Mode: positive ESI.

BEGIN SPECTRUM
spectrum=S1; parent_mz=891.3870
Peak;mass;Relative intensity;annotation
1;121.102;293;C9H13+
2;127.039;537;C6H7O3+
3;133.100;165;
4;145.049;391;C6H9O4+
5;145.101;183;C11H13+
6;147.117;211;C11H15+
7;149.133;214;C11H17+
8;159.118;254;C12H15+
9;161.132;232;C12H17+
10;189.164;565;C14H21+
11;201.164;163;C15H21+
12;205.193;230;
13;231.049;220;
14;249.061;181;C9H13O8+
15;255.211;472;C19H27+
16;265.198;220;
17;283.205;1000;C20H27O+
18;284.209;262;
19;301.217;529;C20H29O2+
20;445.257;596;C26H37O6+
21;463.271;764;C26H39O7+
22;464.272;245;
END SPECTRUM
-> Tentatively C=C1CC23CCC4C(C)(C(=O)OC5OC(COC(=O)CC(=O)O)C(O)C(O)C5O)CCCC4(C)C2CCC1(OC1OC(CO)C(O)C(O)C1OC1OC(CO)C(O)C(O)C1O)C3 or a related isomer (C41H62O21, [M+H]+). Likely class: Prenol lipids. RT 4.8 min.
Structure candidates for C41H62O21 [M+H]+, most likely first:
C=C1CC23CCC4C(C)(C(=O)OC5OC(COC(=O)CC(=O)O)C(O)C(O)C5O)CCCC4(C)C2CCC1(OC1OC(CO)C(O)C(O)C1OC1OC(CO)C(O)C(O)C1O)C3, p=18%
C=C1CC23CCC4C(C)(C(=O)OC5OC(CO)C(O)C(O)C5O)CCCC4(C)C2CCC1(OC1OC(CO)C(O)C(O)C1OC1OC(COC(=O)CC(=O)O)C(O)C(O)C1O)C3, p=8%
none of these, p=74%

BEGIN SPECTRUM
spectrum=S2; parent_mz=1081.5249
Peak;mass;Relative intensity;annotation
1;145.030;34;
2;177.055;1000;C10H9O3+
3;178.058;99;
4;243.102;44;C15H15O3+
5;287.092;80;C16H15O5+
6;305.101;334;
7;306.106;56;
8;323.112;196;C16H19O7+
9;324.113;39;
10;485.164;140;
11;486.171;32;
12;631.221;35;
END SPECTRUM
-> Tentative composition C52H82NaO22+. Another ion of the same compound would help confirm this. RT 5.2 min.

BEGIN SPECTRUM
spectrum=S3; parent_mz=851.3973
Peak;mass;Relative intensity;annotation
1;437.194;1000;C24H30NaO6+
2;438.201;265;C24H31NaO6+•
3;439.204;64;
4;575.501;111;
5;576.504;50;
END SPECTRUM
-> Tentative composition C48H60NaO12+. RT 6.4 min.

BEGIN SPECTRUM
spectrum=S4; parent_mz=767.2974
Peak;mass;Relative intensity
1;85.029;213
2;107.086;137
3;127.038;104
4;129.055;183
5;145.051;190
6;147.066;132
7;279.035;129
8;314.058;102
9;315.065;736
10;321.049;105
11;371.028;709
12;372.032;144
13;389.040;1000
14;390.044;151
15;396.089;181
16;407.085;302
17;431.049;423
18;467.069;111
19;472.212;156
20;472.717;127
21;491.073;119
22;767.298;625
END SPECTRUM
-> By mass alone: 145.051 C7H5N4+, 129.055 C6H9O3+, 107.086 C8H11+. No confident formula. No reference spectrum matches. RT 4.8 min.

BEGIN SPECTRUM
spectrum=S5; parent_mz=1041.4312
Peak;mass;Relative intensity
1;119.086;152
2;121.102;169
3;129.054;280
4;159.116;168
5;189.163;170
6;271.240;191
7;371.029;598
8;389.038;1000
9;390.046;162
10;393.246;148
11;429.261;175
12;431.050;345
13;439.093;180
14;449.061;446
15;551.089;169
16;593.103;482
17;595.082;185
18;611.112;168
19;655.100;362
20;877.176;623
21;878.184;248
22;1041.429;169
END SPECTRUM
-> By mass alone: 159.116 C12H15+, 121.102 C9H13+, 119.086 C9H11+. No confident formula. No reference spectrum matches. RT 5.5 min.

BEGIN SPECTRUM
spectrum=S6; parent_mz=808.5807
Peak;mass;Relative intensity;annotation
1;86.096;54;C5H12N+
2;146.982;792;C2H5NaO4P+
3;164.992;32;C2H7NaO5P+
4;184.073;147;
5;265.249;52;
6;467.252;46;C23H41NaO6P+
7;504.341;43;C24H52NNaO6P+
8;526.326;27;
9;603.535;238;
10;604.540;109;
11;623.504;25;
12;625.518;468;
13;626.520;265;
14;627.524;48;
15;747.487;25;
16;749.512;584;C41H75NaO8P+
17;750.514;263;
18;751.533;61;
19;806.579;32;
20;808.583;1000;
END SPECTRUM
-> Ion C44H84NNaO8P+, likely [M+Na]+ of C44H84NO8P; structure open. Likely class: Glycerophospholipids. RT 9.9 min.

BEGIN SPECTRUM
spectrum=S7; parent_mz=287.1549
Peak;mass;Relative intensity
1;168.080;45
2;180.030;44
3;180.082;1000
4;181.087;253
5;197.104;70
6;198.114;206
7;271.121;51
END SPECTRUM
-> Tentative formulas, best first: C20H19N2+, score 0.31. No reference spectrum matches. RT 7.6 min.

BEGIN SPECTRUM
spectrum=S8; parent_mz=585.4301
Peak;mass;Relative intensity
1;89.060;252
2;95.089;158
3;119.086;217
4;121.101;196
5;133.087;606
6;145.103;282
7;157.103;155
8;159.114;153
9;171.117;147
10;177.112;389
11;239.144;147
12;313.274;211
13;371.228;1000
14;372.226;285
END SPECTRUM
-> By mass alone: 171.117 C13H15+, 133.087 C6H13O3+, 121.101 C9H13+, 119.086 C9H11+, 89.060 C4H9O2+. No confident formula. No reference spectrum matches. RT 8.5 min.

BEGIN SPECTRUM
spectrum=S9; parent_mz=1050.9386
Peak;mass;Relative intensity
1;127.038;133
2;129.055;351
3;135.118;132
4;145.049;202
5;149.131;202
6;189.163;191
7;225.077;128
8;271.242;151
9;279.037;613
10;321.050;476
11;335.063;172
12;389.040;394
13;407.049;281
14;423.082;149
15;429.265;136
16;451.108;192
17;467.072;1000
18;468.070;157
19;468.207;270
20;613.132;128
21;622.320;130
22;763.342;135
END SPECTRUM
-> No confident formula. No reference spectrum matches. RT 5.4 min.

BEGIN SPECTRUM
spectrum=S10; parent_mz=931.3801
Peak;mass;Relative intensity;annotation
1;145.048;31;
2;189.164;33;C14H21+
3;205.196;42;C15H25+
4;255.210;34;C19H27+
5;279.038;40;
6;283.205;56;C20H27O+
7;321.049;42;
8;389.038;33;
9;405.101;94;C14H22NaO12+
10;407.050;32;
11;407.118;88;
12;448.097;65;C19H21NaO11+•
13;449.092;183;
14;450.094;31;
15;451.106;479;C15H24NaO14+
16;452.108;86;
17;467.070;127;
18;521.272;41;C26H42NaO9+
19;769.327;40;C35H54NaO17+
20;887.388;82;C40H64NaO20+
21;888.394;34;
22;931.378;1000;C41H64NaO22+ (precursor)
END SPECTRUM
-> Tentative composition C41H64NaO22+. RT 4.7 min.

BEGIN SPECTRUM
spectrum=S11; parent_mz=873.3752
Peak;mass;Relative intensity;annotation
1;124.112;316;
2;127.039;186;C6H7O3+
3;145.049;129;
4;159.117;135;C12H15+
5;161.133;190;C12H17+
6;173.132;112;C13H17+
7;189.164;105;C14H21+
8;231.050;108;C9H11O7+
9;255.211;355;C19H27+
10;265.195;104;C20H25+
11;283.206;1000;C20H27O+
12;284.210;213;
13;301.216;179;C20H29O2+
14;427.248;114;C26H35O5+
15;442.333;514;
16;443.335;194;
17;445.259;629;C26H37O6+
18;446.264;182;
19;460.342;138;
20;531.260;101;C29H39O9+
21;870.448;636;
22;871.452;432;
END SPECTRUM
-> Tentative composition C41H61O20+. RT 4.7 min.

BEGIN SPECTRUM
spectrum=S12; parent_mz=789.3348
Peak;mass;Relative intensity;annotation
1;481.159;181;
2;593.238;264;
3;594.244;421;C31H36N3O9+
4;595.246;141;
5;606.245;613;C32H36N3O9+
6;607.248;250;
7;618.245;87;C33H36N3O9+
8;620.226;106;C32H34N3O10+
9;621.228;89;
10;622.239;124;C32H36N3O10+
11;634.239;866;C33H36N3O10+
12;635.246;572;C33H37N3O10+•
13;636.252;271;
14;666.267;654;C34H40N3O11+
15;667.271;420;C34H41N3O11+•
16;668.276;134;
17;739.299;110;C40H43N4O10+
18;740.301;73;
19;757.308;1000;C40H45N4O11+
20;758.311;511;
21;759.313;127;
22;789.332;222;C41H49N4O12+ (precursor)
END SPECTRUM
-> Tentative composition C41H49N4O12+. RT 4.9 min.

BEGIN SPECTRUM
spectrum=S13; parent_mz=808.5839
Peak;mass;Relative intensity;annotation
1;86.097;93;C5H12N+
2;146.983;514;C2H5NaO4P+
3;164.993;75;C2H7NaO5P+
4;265.253;66;C18H33O+
5;526.325;57;C26H50NNaO6P+
6;587.469;80;C37H63O5+
7;603.534;330;
8;604.524;132;
9;625.521;511;C41H69O4+
10;626.526;178;
11;627.537;54;C41H71O4+
12;639.494;412;
13;640.506;82;
14;641.505;79;
15;681.592;93;
16;747.485;54;
17;749.505;623;
18;750.517;304;C41H76NaO8P+•
19;805.536;51;
20;808.586;1000;C44H84NNaO8P+ (precursor)
END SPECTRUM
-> Composition C44H84NNaO8P+; not identified further. Likely class: Glycerophospholipids. RT 11.6 min.

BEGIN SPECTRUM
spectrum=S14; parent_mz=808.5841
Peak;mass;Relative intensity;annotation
1;86.097;40;C5H12N+
2;146.982;717;C2H5NaO4P+
3;164.993;63;C2H7NaO5P+
4;265.252;36;C18H33O+
5;467.255;41;C23H41NaO6P+
6;504.343;23;
7;526.324;25;
8;603.537;262;C39H71O4+
9;604.540;117;
10;605.546;26;
11;625.518;510;
12;626.521;230;
13;627.521;46;
14;747.490;23;
15;749.511;543;C41H75NaO8P+
16;750.513;263;
17;751.515;84;
18;808.583;1000;C44H84NNaO8P+ (precursor)
END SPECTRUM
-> Ion C44H84NNaO8P+, likely [M+Na]+ of C44H84NO8P; structure open. Likely class: Glycerophospholipids. RT 13.1 min.

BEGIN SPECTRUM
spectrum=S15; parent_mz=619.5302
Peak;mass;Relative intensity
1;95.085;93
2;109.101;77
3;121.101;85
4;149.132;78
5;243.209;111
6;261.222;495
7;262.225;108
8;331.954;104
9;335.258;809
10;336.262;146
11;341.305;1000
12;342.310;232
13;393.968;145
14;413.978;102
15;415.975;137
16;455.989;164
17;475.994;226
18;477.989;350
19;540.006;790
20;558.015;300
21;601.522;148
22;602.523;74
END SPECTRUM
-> Composition C39H71O5+; not identified further. A better scan would help confirm this. RT 11.3 min.

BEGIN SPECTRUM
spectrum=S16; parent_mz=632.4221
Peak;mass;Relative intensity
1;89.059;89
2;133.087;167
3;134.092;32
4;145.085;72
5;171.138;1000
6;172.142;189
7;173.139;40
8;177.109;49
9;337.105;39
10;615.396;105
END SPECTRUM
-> Neutral losses: NH3 to 615.396. By mass alone: 89.059 C4H9O2+. No confident formula. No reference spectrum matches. RT 5.9 min.

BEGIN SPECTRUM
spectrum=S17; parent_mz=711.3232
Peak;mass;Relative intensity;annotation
1;109.030;96;
2;119.086;192;C9H11+
3;127.038;113;
4;145.101;99;C11H13+
5;159.114;157;
6;161.132;291;C12H17+
7;173.132;144;C13H17+
8;189.128;144;C13H17O+
9;199.147;125;
10;201.163;188;C15H21+
11;211.147;102;
12;227.142;120;C16H19O+
13;227.178;140;
14;255.211;541;C19H27+
15;256.213;138;
16;265.196;142;C20H25+
17;283.206;1000;C20H27O+
18;284.211;238;
19;301.217;165;C20H29O2+
20;427.249;123;C26H35O5+
21;445.259;454;C26H37O6+
22;446.267;103;C26H38O6+•
END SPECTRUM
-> Tentative composition C35H51O15+. RT 4.7 min.

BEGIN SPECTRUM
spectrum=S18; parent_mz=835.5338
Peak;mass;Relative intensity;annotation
1;239.237;46;C16H31O+
2;263.239;39;
3;313.276;50;
4;575.505;1000;C37H67O4+
5;576.507;460;
6;577.510;108;
END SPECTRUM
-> A weak lead: PI 34:2, C43H79O13P, [M+H]+. RT 8.0 min.

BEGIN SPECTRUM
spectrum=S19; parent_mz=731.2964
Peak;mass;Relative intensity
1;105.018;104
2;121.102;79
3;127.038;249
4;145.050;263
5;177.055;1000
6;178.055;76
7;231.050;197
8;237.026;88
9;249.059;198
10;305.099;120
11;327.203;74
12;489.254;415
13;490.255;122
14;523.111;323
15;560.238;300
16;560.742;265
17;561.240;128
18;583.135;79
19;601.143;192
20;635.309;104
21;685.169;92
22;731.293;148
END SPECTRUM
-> By mass alone: 121.102 C9H13+, 105.018 C3H5O4+. No confident formula. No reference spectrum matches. RT 5.2 min.

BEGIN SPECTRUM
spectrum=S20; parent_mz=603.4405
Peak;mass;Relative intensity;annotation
1;107.086;266;C8H11+
2;109.101;1000;C8H13+
3;119.086;627;C9H11+
4;121.100;404;
5;133.101;604;C10H13+
6;135.117;273;C10H15+
7;137.096;369;C9H13O+
8;145.101;820;C11H13+
9;147.117;333;C11H15+
10;155.106;335;C9H15O2+
11;157.100;457;C12H13+
12;159.117;447;C12H15+
13;171.117;248;C13H15+
14;173.133;287;C13H17+
15;175.148;321;C13H19+
16;181.123;380;C11H17O2+
17;183.117;301;C14H15+
18;185.132;311;C14H17+
19;197.133;451;C15H17+
20;209.132;271;C16H17+
21;225.153;250;
22;351.269;412;C25H35O+
END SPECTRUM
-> Tentative composition C40H59O4+. Likely class: Prenol lipids. RT 8.8 min.

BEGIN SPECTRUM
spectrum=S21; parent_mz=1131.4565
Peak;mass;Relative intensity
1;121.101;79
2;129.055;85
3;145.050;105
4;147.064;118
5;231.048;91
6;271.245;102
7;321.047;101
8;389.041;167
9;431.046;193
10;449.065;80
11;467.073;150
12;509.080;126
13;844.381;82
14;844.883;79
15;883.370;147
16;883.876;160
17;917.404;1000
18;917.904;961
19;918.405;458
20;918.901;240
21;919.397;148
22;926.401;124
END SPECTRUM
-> By mass alone: 129.055 C6H9O3+, 121.101 C9H13+. No confident formula. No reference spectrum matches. RT 5.2 min.

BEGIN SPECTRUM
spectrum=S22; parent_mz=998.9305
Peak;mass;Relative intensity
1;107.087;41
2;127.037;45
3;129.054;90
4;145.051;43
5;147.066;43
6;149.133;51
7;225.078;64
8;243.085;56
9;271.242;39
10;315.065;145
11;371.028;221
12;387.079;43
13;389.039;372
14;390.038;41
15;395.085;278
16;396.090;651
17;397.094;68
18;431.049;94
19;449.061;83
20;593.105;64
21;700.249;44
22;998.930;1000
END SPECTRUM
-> By mass alone: 149.133 C11H17+, 145.051 C7H5N4+. No confident formula. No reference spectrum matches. RT 5.5 min.

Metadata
Source given for the study: food metagenome
MS platform: maXis
Material: red bell pepper
Method: dilution 1x
Project: GFOP - subsets - Qemistree
